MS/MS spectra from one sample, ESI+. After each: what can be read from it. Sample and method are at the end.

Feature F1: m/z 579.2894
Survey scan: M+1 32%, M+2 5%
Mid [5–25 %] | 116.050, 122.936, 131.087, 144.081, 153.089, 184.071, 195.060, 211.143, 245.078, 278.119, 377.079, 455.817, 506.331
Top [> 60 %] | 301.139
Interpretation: [2M+Na]+ of C16H22O4; a weak lead is Butyl isobutyl phthalate, CCCCOC(=O)c1ccccc1C(=O)OCC(C)C or something close to it. Class: Benzene and substituted derivatives. This ion alone may not settle the call. RT = 7.2 min CE 44.
Peak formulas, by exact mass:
  153.089 = C7H14NaO2+
  245.078 = C12H14NaO4+
  301.139 = C16H22NaO4+

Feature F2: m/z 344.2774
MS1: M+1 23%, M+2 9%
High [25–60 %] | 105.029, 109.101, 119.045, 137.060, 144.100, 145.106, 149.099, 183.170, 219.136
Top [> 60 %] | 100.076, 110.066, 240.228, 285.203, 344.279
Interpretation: Best ion formula, uncertain: C19H38NO4+. This scan alone may not settle the call. Much of the strong signal is not assigned to this ion. RT = 7.2 min CE 25.

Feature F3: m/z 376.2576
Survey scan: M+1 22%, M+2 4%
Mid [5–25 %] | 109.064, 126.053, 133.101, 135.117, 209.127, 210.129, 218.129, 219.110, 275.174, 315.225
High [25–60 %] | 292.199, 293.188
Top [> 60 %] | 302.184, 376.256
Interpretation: Best ion formula, uncertain: C21H34N3O3+. RT = 7.2 min CE 28.
Peak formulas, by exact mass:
  109.064 = C7H9O+
  133.101 = C10H13+
  135.117 = C10H15+
  209.127 = C11H17N2O2+ (C10H17NO lost)
  218.129 = C14H18O2+•
  275.174 = C16H23N2O2+ (C5H11NO lost)
  292.199 = C16H26N3O2+ (C5H8O lost)
  302.184 = C17H24N3O2+ (C4H10O lost)
  376.256 = precursor
Chance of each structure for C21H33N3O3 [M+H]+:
  CC(C)(C)C(=O)Nc1cc(NC(=O)C(C)(C)C)cc(NC(=O)C(C)(C)C)c1 0.12
  CC(C)COC(=O)c1ccc(N2CCN(C)CC2)cc1NC1CCOCC1 0.05
  not listed 0.83

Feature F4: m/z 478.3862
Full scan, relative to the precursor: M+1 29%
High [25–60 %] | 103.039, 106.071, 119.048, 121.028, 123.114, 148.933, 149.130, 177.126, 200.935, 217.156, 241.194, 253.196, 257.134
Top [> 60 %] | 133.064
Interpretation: Best ion formula, uncertain: C29H52NO4+. Much of the strong signal is not assigned to this ion. RT = 7.2 min CE 36.

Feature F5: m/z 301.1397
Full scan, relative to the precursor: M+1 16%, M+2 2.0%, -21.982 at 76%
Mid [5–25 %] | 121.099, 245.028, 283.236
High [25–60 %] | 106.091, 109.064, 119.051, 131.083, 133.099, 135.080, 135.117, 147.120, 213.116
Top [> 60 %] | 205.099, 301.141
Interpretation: Small ions: 135.117 C10H15+, 135.080 C9H11O+. Formula: undetermined. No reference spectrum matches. RT = 7.3 min CE 22.

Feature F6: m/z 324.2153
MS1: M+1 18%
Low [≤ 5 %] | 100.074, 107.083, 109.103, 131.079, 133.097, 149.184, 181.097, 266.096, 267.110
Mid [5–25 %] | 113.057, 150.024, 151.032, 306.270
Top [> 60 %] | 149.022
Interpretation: Best ion formula, uncertain: C18H30NO4+. Class: Benzene and substituted derivatives. RT = 7.3 min CE 23.
Peak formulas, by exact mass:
  149.022 = C8H5O3+ (C10H25NO lost)

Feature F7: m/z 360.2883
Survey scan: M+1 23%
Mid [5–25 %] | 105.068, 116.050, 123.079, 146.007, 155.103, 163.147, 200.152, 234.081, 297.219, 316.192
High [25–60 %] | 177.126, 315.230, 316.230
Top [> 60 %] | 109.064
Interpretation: Best ion formula, uncertain: C23H38NO2+. Class: Steroids and steroid derivatives. RT = 7.3 min CE 26.
Peak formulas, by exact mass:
  109.064 = C7H9O+
  163.147 = C12H19+ (C11H19NO2 lost)
  177.126 = C12H17O+ (C11H21NO lost)
  297.219 = C21H29O+ (C2H9NO lost)
  315.230 = C21H31O2+ (C2H7N lost)

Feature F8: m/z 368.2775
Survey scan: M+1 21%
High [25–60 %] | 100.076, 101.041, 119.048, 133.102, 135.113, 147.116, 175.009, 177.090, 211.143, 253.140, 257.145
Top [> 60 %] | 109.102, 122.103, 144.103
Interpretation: Best ion formula, uncertain: C21H38NO4+. This scan alone may not settle the call. RT = 7.3 min CE 27.

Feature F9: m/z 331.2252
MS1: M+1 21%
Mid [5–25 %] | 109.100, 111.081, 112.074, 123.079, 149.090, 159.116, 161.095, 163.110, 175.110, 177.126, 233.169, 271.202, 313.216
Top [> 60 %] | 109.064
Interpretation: Likely formula C21H30O3 ([M+H]+, ion C21H31O3+). Class: Steroids and steroid derivatives. RT = 7.3 min CE 24.
Peak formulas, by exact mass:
  109.064 = C7H9O+
  109.100 = C8H13+
  111.081 = C7H11O+
  123.079 = C8H11O+
  159.116 = C12H15+ (C9H16O3 lost)
  161.095 = C11H13O+ (C10H18O2 lost)
  175.110 = C12H15O+ (C9H16O2 lost)
  177.126 = C12H17O+ (C9H14O2 lost)
  313.216 = C21H29O2+ (H2O lost)
Chance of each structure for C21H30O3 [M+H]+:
  hydroxyprogesterone, CC(=O)C1(O)CCC2C3CCC4=CC(=O)CCC4(C)C3CCC21C 0.30
  16alpha-hydroxyprogesterone, CC(=O)C1C(O)CC2C3CCC4=CC(=O)CCC4(C)C3CCC21C 0.16
  CC(=O)C1CCC2(O)C3CCC4=CC(=O)CCC4(C)C3CCC12C 0.12
  21-hydroxyprogesterone64-85-7, CC12CCC(=O)C=C1CCC1C2CCC2(C)C(C(=O)CO)CCC12 0.05
  CC12CCC(=O)C=C1CCC1C2CCC2(C)C1CCC21OC1(C)O 0.05
  not listed 0.32

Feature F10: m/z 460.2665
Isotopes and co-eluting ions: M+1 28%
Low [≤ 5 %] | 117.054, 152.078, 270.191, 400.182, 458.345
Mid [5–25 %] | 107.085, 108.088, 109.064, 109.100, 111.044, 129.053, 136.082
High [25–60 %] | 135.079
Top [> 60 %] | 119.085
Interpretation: Best ion formula, uncertain: C26H38NO6+. RT = 7.3 min CE 34.
Peak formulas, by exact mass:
  107.085 = C8H11+
  109.064 = C7H9O+
  109.100 = C8H13+
  111.044 = C6H7O2+
  119.085 = C9H11+
  129.053 = C6H9O3+
  135.079 = C9H11O+

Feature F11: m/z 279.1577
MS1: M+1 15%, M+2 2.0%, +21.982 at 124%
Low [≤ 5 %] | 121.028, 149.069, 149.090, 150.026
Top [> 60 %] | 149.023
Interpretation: Likely formula C16H22O4 ([M+H]+, ion C16H23O4+). Class: Benzene and substituted derivatives. RT = 7.3 min CE 20.
Peak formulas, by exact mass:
  149.023 = C8H5O3+ (C8H18O lost)
Chance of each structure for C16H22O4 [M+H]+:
  Dibutyl phthalate, CCCCOC(=O)c1ccccc1C(=O)OCCCC 0.37
  Diisobutyl phthalate, CC(C)COC(=O)c1ccccc1C(=O)OCC(C)C 0.04
  not listed 0.59

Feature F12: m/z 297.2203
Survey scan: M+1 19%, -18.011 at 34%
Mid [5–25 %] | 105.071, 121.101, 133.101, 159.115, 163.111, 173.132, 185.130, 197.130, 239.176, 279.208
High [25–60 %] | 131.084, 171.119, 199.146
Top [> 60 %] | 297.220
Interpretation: Best ion formula, uncertain: C21H29O+. RT = 7.3 min CE 21.
Peak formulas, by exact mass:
  121.101 = C9H13+ (C12H16O lost)
  133.101 = C10H13+ (C11H16O lost)
  159.115 = C12H15+ (C9H14O lost)
  163.111 = C11H15O+ (C10H14 lost)
  173.132 = C13H17+ (C8H12O lost)
  197.130 = C15H17+ (C6H12O lost)
  199.146 = C15H19+ (C6H10O lost)
  279.208 = C21H27+ (H2O lost)
  297.220 = precursor
Chance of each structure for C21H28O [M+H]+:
  C=CC12CCC3C=C1CCC1C4CCC(=O)C4(C)CC(C3)C12 0.14
  CC=C1CCC2C3CC=C4C=CCCC4(C)C3C(=O)CC12C 0.08
  C=C1CC2(CC)C(=O)CCC2C2CCC3=C(CCC(C)=C3)C12 0.04
  not listed 0.74

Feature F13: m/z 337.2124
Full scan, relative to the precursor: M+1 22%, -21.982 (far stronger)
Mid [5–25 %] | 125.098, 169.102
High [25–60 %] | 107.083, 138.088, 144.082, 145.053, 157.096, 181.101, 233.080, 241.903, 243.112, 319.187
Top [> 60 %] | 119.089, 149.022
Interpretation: Ion formula C21H30NaO2+; adduct and structure open. This ion alone may not settle the call. Much of the strong signal is not assigned to this ion. RT = 7.4 min CE 25.

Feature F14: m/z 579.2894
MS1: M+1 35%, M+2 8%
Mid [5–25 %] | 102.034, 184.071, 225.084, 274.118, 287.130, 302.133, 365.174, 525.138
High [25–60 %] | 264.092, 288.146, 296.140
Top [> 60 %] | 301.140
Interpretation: Likely Dibutyl phthalate, CCCCOC(=O)c1ccccc1C(=O)OCCCC or a close isomer (C16H22O4, [2M+Na]+). Class: Benzene and substituted derivatives. This ion alone may not settle the call. RT = 7.4 min CE 44.
Peak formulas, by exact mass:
  184.071 = C9H12O4+•
  264.092 = C21H12+•
  274.118 = C16H18O4+•
  288.146 = C19H21NaO+•
  296.140 = C19H20O3+•
  301.140 = C16H22NaO4+
  365.174 = C23H25O4+

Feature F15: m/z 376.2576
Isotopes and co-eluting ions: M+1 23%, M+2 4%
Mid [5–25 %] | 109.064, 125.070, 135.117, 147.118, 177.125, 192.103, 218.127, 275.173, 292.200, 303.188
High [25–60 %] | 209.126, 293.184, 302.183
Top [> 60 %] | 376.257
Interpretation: Best ion formula, uncertain: C21H34N3O3+. RT = 7.4 min CE 28.
Peak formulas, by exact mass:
  109.064 = C7H9O+
  125.070 = C6H9N2O+
  209.126 = C11H17N2O2+ (C10H17NO lost)
  218.127 = C12H16N3O+ (C9H18O2 lost)
  275.173 = C16H23N2O2+ (C5H11NO lost)
  292.200 = C16H26N3O2+ (C5H8O lost)
  293.184 = C16H25N2O3+ (C5H9N lost)
  302.183 = C17H24N3O2+ (C4H10O lost)
  376.257 = precursor

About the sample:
Organism: Homo sapiens
Acquired on: Agilent 6550 QTOF
Clinical group: unexplained infertility
Material: follicular fluid
Method: RPLC positive mode
This injection: fertility status: UI; sample source: Follicular fluid
Project: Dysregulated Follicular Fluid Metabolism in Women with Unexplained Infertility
